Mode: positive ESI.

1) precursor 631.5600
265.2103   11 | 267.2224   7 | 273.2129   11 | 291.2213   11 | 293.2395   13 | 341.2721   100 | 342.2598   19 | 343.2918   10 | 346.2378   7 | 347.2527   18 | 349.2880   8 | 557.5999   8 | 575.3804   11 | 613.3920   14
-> Tentative composition C41H75O4+. This scan alone may not settle the call. Much of the strong signal is not assigned to this ion. Eluted at 31.5 min.

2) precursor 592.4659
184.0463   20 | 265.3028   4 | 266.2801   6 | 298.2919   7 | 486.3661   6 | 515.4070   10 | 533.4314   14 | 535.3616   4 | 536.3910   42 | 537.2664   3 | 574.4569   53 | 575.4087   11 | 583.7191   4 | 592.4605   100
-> The ion is C32H67NO6P+. This scan alone may not settle the call. Eluted at 31.6 min.

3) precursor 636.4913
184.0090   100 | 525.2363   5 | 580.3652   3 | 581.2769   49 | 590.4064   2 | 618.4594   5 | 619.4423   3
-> Tentative composition C34H71NO7P+. This scan alone may not settle the call. Eluted at 31.7 min.

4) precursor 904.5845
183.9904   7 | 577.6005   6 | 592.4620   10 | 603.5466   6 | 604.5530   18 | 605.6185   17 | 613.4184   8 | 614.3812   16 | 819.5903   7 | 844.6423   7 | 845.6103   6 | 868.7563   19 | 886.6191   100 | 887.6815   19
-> Tentative composition C47H87NO13P+. Much of the strong signal is not assigned to this ion. Eluted at 31.7 min.

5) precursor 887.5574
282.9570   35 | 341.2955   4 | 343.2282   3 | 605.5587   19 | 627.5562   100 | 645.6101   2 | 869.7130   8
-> C45H85NaO13P+; most likely C45H85O13P as [M+Na]+. No structure assigned. This scan alone may not settle the call. (p = 0.93). Eluted at 31.7 min.

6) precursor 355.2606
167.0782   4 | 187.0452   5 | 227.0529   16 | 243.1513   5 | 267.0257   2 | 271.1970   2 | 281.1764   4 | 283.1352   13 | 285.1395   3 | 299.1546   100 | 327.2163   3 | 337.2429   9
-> Tentative composition C24H35O2+. This scan alone may not settle the call. Much of the strong signal is not assigned to this ion. Eluted at 31.7 min.

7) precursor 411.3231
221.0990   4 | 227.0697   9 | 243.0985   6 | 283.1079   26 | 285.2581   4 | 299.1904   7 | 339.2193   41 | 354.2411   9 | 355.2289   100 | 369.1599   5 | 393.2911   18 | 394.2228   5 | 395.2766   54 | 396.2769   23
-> Tentative composition C28H43O2+. This scan alone may not settle the call. Much of the strong signal is not assigned to this ion. Eluted at 31.8 min.

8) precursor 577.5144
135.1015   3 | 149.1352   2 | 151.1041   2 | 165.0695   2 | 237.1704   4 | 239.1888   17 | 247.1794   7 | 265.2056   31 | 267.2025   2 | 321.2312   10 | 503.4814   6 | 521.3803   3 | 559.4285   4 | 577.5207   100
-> The ion is C37H69O4+. This scan alone may not settle the call. Eluted at 31.8 min.

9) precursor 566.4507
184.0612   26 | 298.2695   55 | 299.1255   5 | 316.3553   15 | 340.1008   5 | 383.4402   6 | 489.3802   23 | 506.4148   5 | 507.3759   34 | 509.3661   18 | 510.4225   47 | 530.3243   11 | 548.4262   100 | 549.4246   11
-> The ion is C30H65NO6P+. This scan alone may not settle the call. Eluted at 31.9 min.

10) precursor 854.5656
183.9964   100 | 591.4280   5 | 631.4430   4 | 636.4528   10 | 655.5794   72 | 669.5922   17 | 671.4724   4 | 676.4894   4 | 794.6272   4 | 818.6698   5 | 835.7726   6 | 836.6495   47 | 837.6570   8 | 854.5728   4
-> Tentative composition C50H81NO8P+. This scan alone may not settle the call. Eluted at 32.0 min.

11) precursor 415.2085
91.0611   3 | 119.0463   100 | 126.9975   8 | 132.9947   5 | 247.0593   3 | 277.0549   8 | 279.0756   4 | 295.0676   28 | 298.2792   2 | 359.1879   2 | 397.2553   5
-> Tentative composition C24H31O6+. This scan alone may not settle the call. Much of the strong signal is not assigned to this ion. Eluted at 32.0 min.

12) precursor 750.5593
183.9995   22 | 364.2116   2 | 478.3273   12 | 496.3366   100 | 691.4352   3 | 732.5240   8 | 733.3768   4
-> A weak lead: PC 32:0;O, C40H80NO9P, [M+H]+. This scan alone may not settle the call. (p = 0.52). Eluted at 32.1 min.
Annotated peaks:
  496.3366: C24H51NO7P+
  478.3273: C24H49NO6P+
  183.9995: C3H7NO6P+

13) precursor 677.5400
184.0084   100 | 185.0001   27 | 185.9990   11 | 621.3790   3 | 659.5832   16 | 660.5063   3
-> The ion is C43H74NaO4+. Another ion of the same compound would help confirm this. Much of the strong signal is not assigned to this ion. Eluted at 32.1 min.

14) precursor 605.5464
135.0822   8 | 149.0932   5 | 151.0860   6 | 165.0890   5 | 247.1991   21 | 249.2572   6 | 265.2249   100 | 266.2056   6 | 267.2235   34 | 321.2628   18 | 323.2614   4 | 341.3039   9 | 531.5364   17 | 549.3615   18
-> Tentative composition C39H73O4+. This scan alone may not settle the call. Eluted at 32.3 min.

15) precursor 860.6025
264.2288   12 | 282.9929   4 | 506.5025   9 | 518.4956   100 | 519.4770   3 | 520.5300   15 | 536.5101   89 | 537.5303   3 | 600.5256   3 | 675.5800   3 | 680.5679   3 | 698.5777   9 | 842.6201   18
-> C46H86NO13+; most likely C46H85NO13 as [M+H]+. No structure assigned. This scan alone may not settle the call. (p = 0.92). Eluted at 32.3 min.
Annotated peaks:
  518.4956: C34H64NO2+
  264.2288: C17H30NO+

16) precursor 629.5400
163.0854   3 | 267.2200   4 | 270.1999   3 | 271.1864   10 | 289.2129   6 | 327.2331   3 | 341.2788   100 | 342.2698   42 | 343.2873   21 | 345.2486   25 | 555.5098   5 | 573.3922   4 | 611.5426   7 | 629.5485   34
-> Tentative composition C41H73O4+. This scan alone may not settle the call. (p = 0.69). Eluted at 32.4 min.
Annotated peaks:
  629.5485: C41H73O4+ (precursor)
  611.5426: C41H71O3+ (loss of H2O)
  555.5098: C38H67O2+ (loss of C3H6O2)
  341.2788: C24H37O+
  289.2129: C19H29O2+
  271.1864: C15H27O4+

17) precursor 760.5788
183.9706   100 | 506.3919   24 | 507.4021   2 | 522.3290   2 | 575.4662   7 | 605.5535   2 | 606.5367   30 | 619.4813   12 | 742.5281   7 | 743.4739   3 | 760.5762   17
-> Tentative composition C42H83NO8P+. This scan alone may not settle the call. Much of the strong signal is not assigned to this ion. Eluted at 32.5 min.

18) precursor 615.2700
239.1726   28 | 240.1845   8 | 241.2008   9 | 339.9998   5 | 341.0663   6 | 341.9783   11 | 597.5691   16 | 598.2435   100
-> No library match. Tentative formulas, best first: C23H43N4O15+ 0.26; C32H43N2O8S+ 0.10. Mass differences fit NH3 to 598.2435. Eluted at 32.5 min.

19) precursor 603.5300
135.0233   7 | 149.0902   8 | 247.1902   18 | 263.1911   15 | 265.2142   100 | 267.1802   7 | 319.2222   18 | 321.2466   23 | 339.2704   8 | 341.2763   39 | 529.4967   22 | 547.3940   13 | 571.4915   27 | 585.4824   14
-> Tentative composition C39H71O4+. This scan alone may not settle the call. (p = 0.78). Eluted at 32.6 min.
Annotated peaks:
  529.4967: C36H65O2+ (loss of C3H6O2)
  319.2222: C20H31O3+
  265.2142: C17H29O2+
  247.1902: C13H27O4+

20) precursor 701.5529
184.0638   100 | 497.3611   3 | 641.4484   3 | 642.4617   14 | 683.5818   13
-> C39H78N2O6P+; most likely C39H77N2O6P as [M+H]+. No structure assigned. Likely class: Sphingolipids. This scan alone may not settle the call. (p = 0.80). Eluted at 32.6 min.

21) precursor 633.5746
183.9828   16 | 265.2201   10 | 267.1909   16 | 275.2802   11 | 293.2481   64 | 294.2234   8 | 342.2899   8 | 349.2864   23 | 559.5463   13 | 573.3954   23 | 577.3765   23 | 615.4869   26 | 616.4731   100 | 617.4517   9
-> Tentative composition C41H77O4+. This scan alone may not settle the call. Eluted at 32.7 min.

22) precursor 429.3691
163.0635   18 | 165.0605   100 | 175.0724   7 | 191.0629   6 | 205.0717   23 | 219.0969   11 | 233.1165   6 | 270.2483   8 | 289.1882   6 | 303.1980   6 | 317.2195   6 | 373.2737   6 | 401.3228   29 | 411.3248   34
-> Tentative composition C29H49O2+. This scan alone may not settle the call. Much of the strong signal is not assigned to this ion. Eluted at 32.7 min.

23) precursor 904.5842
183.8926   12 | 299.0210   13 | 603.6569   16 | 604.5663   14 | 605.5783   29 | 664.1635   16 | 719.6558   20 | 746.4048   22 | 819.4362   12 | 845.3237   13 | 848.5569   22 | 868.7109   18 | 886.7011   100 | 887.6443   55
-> Tentative composition C47H87NO13P+. Eluted at 32.8 min.

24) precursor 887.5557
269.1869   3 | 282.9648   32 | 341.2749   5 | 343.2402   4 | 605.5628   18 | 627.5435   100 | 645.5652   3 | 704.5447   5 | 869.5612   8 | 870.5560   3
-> A weak lead: PI 38:4, C47H83O13P, [M+H]+. This scan alone may not settle the call. (p = 0.59). Eluted at 32.8 min.

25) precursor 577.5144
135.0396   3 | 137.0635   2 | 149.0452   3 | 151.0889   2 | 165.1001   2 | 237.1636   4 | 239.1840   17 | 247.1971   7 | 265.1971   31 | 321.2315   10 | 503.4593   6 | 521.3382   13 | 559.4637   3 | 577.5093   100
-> Tentative composition C37H69O4+. This scan alone may not settle the call. Eluted at 32.9 min.

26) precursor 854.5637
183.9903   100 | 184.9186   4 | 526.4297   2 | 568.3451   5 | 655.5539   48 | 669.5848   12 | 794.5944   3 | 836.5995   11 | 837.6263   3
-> Tentative composition C50H81NO8P+. This scan alone may not settle the call. (p = 0.70). Eluted at 33.0 min.
Annotated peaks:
  669.5848: C44H77O4+ (loss of C6H4NO4P)

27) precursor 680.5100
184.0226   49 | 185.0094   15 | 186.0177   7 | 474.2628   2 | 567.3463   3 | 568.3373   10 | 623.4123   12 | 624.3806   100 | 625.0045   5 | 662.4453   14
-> Tentative composition C36H73NO8P+. What was isolated is the M+2 isotope of that ion. Eluted at 33.1 min.

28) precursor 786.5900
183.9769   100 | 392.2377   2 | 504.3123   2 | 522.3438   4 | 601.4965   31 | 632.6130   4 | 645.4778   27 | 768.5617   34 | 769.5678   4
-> Tentative composition C44H85NO8P+. This scan alone may not settle the call. (p = 0.62). Eluted at 33.2 min.
Annotated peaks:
  645.4778: C36H70O7P+ (loss of C8H15NO)

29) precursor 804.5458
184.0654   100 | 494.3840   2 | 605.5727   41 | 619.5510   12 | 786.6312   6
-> Tentative composition C46H79NO8P+. This scan alone may not settle the call. (p = 0.64). Eluted at 33.3 min.

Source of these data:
Source: Homo sapiens
Instrument: LTQ Orbitrap Velos
Preparation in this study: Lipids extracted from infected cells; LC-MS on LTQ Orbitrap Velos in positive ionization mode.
Strain: 2B4
Method: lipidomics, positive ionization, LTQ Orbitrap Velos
Material: cells
Dose: MOI 5
Treatment: icSARS-CoV infection
Time: 60 h post-infection
Dataset: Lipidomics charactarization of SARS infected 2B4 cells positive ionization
